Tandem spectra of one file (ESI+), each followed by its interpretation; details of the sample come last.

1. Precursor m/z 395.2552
87.0429 | 6 [C4H7O2+]
98.9845 | 12 [H4O4P+]
99.1135 | 5
116.9884 | 6
123.1141 | 4
127.0137 | 4
130.0850 | 5
137.1305 | 5
140.1519 | 5
147.1172 | 5 [C11H15+]
155.0090 | 100 [C3H8O5P+]
156.0172 | 5
161.1351 | 6
161.9623 | 4
183.0398 | 82
183.1506 | 5
184.0354 | 5
184.9496 | 5
189.1671 | 5
193.1944 | 8 [C14H25+]
233.1420 | 4
235.1157 | 5
240.0728 | 4
252.1018 | 5
260.1703 | 5
263.2261 | 4
269.2453 | 20 [C17H33O2+ loss of C2H7O4P]
286.2267 | 4
303.2252 | 5
347.2540 | 6
361.1545 | 5
387.7072 | 7
393.1952 | 8
393.2215 | 4
393.2914 | 11
395.2533 | 15 [C19H40O6P+ (precursor)]
Identity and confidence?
Tentatively the lipid LPA O-16:1 (C19H39O6P, [M+H]+). Estimated probability 0.58. It comes off at 501 s.

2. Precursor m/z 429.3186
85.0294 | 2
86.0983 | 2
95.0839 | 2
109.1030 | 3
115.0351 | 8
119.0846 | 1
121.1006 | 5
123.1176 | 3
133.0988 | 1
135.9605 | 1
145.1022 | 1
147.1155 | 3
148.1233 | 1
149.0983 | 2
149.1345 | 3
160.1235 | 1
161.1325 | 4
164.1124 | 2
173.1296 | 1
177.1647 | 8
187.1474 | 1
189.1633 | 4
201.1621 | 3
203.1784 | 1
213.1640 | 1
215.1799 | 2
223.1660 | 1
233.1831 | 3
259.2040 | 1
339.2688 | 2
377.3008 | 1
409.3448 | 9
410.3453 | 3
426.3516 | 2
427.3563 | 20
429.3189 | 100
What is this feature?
Low-mass fragments fit 161.1325 C12H17+, 147.1155 C11H15+, 121.1006 C9H13+, 119.0846 C9H11+. No formula scored well. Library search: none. It comes off at 498 s.

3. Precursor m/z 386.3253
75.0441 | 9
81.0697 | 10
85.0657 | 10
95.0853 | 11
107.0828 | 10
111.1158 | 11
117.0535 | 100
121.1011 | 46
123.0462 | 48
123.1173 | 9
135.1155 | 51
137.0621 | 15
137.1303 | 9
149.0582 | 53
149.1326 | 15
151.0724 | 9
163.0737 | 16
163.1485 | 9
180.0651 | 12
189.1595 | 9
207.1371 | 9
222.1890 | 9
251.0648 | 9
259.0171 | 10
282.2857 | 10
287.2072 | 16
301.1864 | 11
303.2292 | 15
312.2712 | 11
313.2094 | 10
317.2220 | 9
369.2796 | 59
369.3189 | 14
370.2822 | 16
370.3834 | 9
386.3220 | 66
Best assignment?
Low-mass fragments fit 149.1326 C11H17+, 135.1155 C10H15+, 121.1011 C9H13+, 117.0535 C5H9O3+, 111.1158 C8H15+, 95.0853 C7H11+, 81.0697 C6H9+, 75.0441 C3H7O2+. No formula scored well. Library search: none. It comes off at 497 s.

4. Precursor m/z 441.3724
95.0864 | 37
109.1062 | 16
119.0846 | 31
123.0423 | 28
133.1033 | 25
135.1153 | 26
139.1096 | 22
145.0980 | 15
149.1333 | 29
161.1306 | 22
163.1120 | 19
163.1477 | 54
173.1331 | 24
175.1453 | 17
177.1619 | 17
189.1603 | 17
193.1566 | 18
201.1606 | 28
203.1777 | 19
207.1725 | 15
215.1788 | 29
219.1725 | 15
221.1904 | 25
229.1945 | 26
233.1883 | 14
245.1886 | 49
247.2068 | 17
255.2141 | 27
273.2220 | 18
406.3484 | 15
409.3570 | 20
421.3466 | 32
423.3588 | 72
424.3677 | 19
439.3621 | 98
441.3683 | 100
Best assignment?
Low-mass fragments fit 163.1477 C12H19+, 119.0846 C9H11+. No formula scored well. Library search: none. It comes off at 523 s.

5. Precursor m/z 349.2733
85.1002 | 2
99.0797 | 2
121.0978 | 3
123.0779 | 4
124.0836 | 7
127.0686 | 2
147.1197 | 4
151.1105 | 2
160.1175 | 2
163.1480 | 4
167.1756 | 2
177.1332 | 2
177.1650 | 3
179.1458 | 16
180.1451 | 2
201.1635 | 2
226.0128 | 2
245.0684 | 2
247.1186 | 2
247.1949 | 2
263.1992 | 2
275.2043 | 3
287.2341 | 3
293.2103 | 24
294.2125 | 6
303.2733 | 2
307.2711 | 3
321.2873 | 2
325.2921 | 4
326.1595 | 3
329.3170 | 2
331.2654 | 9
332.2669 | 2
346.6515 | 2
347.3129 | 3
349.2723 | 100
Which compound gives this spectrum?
Composition C22H37O3+; not identified further. It comes off at 514 s.

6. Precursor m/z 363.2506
81.0708 | 2
83.0864 | 6
84.0814 | 3
84.9599 | 2
111.1219 | 3
119.0464 | 2 [C6H8NaO+]
122.0697 | 2
123.0439 | 56 [C7H7O2+]
124.0476 | 5
125.1316 | 3 [C9H17+]
137.0592 | 10 [C8H9O2+]
141.0477 | 3
149.0371 | 2
149.0599 | 12 [C9H9O2+]
149.1113 | 3
150.0632 | 4
151.0748 | 5 [C9H11O2+]
163.0738 | 18 [C10H11O2+]
175.0703 | 3
177.0934 | 5
193.0929 | 2
207.1448 | 4
211.2022 | 2
249.1494 | 2
255.2098 | 3 [C19H27+ loss of CH9NaO4]
277.2137 | 3 [C16H30NaO2+ loss of C4H6O2]
303.2350 | 5
319.2228 | 3 [C18H32NaO3+ loss of C2H4O]
322.0385 | 2
345.2779 | 26
346.2790 | 8
347.2783 | 5
361.1603 | 3
361.2272 | 7
361.7032 | 2
363.2513 | 100 [C20H36NaO4+ (precursor)]
What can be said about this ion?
Tentative composition C20H36NaO4+. Estimated probability 0.81. It comes off at 501 s.
Possible structures for C20H36O4 [M+Na]+ (probability): Bis(2-ethylhexyl), CCCCC(CC)COC(=O)C=CC(=O)OCC(CC)CCCC, p=26% | not listed, p=74%

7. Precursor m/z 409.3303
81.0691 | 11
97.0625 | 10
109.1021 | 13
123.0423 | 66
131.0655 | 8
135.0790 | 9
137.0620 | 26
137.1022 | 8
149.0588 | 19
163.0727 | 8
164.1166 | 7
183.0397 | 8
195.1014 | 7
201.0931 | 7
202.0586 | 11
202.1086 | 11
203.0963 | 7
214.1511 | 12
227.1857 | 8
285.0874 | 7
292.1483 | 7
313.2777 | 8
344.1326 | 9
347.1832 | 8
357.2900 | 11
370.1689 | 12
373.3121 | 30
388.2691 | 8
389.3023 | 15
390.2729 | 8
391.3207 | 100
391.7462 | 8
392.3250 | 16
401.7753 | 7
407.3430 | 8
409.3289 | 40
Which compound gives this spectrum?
C25H45O4+; most likely C25H44O4 as [M+H]+. No structure assigned. It comes off at 497 s.

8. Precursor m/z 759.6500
111.0792 | 3
133.1014 | 4
135.1167 | 8 [C10H15+]
147.1156 | 6 [C11H15+]
149.1319 | 4
159.1164 | 3
161.1319 | 7 [C12H17+]
163.1480 | 7 [C12H19+]
175.1461 | 4
177.1615 | 5
189.1619 | 9
191.1772 | 5
193.1600 | 4
195.1719 | 3
201.1647 | 3
203.1778 | 11 [C15H23+]
207.1750 | 6
215.1808 | 6
217.1951 | 8 [C16H25+]
219.1733 | 8 [C15H23O+]
221.1895 | 8 [C15H25O+]
229.1942 | 6 [C17H25+]
233.1877 | 7
247.2057 | 8 [C17H27O+]
265.2498 | 4
283.2619 | 20 [C18H35O2+]
284.2654 | 4
287.2383 | 3
383.3297 | 5 [C27H43O+]
405.3509 | 5 [C30H45+]
423.3620 | 44
424.3637 | 12
441.3719 | 100 [C30H49O2+]
442.3769 | 36
443.3771 | 5
759.6469 | 4 [C48H87O6+ (precursor)]
Annotation?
Tentative composition C48H87O6+. Estimated probability 0.58. It comes off at 509 s.

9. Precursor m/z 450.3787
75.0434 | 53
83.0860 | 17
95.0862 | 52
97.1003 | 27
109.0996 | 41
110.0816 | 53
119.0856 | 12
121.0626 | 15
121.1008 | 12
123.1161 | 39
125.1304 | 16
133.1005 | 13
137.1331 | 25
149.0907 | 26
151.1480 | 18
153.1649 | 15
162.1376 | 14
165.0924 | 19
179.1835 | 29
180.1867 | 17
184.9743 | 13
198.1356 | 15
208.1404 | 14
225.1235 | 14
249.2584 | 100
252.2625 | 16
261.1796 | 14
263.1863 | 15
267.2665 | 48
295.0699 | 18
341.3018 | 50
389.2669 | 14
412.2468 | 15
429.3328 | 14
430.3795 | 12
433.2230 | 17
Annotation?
Low-mass fragments fit 151.1480 C11H19+, 133.1005 C10H13+, 123.1161 C9H15+, 121.1008 C9H13+, 119.0856 C9H11+, 97.1003 C7H13+, 75.0434 C3H7O2+. No formula scored well. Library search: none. It comes off at 516 s.

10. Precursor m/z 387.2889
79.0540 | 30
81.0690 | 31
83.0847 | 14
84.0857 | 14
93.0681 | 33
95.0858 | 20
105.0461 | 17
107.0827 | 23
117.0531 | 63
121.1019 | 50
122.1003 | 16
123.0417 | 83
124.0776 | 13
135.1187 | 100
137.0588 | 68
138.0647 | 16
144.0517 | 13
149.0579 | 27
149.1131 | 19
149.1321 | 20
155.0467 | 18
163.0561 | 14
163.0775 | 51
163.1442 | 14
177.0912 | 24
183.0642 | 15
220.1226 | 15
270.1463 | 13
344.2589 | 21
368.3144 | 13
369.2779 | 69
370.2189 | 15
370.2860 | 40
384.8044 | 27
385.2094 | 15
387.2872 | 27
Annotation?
Composition C25H39O3+; not identified further. Much of the strong signal is not assigned to this ion. It comes off at 498 s.

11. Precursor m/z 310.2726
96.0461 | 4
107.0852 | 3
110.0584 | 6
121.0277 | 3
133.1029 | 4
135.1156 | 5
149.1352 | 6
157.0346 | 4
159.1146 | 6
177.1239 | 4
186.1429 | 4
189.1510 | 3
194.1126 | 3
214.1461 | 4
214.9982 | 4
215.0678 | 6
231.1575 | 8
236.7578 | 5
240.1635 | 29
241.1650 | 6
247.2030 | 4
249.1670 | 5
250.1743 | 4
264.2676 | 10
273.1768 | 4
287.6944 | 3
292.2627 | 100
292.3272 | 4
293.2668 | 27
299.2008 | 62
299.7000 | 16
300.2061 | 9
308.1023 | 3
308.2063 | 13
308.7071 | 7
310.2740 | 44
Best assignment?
Composition C19H36NO2+; not identified further. Much of the strong signal is not assigned to this ion. It comes off at 511 s.

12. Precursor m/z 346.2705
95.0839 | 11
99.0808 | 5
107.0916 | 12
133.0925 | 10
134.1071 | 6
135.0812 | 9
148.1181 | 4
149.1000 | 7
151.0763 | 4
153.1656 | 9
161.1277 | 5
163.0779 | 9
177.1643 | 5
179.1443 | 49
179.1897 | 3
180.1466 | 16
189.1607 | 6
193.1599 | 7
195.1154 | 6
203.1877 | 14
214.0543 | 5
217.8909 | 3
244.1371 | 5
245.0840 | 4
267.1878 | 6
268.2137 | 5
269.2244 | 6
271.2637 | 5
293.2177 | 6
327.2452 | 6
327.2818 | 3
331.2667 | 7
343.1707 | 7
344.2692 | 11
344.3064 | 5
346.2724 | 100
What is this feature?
Low-mass fragments fit 161.1277 C7H17N2O2+, 99.0808 C6H11O+. No formula scored well. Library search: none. It comes off at 510 s.

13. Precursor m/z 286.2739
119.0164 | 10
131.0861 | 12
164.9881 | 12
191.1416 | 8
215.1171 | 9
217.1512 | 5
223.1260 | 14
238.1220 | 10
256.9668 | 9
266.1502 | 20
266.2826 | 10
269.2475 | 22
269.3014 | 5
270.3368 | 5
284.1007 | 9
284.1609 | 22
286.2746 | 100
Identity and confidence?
Tentative composition C17H36NO2+. It comes off at 488 s.

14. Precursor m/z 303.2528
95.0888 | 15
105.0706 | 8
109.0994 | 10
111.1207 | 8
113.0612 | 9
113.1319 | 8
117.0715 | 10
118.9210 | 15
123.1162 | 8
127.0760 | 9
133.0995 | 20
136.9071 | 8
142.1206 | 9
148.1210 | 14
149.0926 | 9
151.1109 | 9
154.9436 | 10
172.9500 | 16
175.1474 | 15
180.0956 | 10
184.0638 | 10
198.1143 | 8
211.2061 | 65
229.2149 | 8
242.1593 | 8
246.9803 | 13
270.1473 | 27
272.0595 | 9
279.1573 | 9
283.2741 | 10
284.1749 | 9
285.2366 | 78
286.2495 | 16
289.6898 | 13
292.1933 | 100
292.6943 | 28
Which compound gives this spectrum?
Tentative composition C17H35O4+. Much of the strong signal is not assigned to this ion. It comes off at 500 s.

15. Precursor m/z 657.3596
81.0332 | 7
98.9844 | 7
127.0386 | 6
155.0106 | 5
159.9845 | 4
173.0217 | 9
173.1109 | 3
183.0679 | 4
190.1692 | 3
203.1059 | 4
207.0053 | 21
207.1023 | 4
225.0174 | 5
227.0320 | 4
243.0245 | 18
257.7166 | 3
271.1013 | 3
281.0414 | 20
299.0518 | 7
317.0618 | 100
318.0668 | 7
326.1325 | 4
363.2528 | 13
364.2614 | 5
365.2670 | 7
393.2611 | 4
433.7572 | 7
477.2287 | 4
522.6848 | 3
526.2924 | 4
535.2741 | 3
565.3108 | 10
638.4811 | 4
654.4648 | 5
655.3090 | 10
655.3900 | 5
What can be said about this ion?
Low-mass fragments fit 127.0386 C6H7O3+, 81.0332 C5H5O+. No formula scored well. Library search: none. It comes off at 501 s.

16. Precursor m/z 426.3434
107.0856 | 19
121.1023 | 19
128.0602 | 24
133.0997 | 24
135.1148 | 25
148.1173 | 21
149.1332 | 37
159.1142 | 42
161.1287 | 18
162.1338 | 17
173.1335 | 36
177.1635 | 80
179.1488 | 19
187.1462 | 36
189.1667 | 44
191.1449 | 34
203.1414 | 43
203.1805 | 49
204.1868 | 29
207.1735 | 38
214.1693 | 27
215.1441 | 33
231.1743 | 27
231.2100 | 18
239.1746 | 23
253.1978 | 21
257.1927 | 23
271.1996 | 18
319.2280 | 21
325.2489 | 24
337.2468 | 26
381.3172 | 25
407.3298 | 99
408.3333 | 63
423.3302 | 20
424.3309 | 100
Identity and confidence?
Losses from the precursor: H2O to 408.3333. Low-mass fragments fit 107.0856 C8H11+. No formula scored well. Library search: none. It comes off at 519 s.

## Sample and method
Source: Mus musculus
Instrument: Bruker impact HD (Q-TOF)
Preparation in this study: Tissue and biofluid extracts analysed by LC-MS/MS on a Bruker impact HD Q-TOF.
This injection: time: embryonic day 17.5
Dataset: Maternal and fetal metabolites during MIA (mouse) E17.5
Tags: Microbiome, pregnancy, fetomaternal
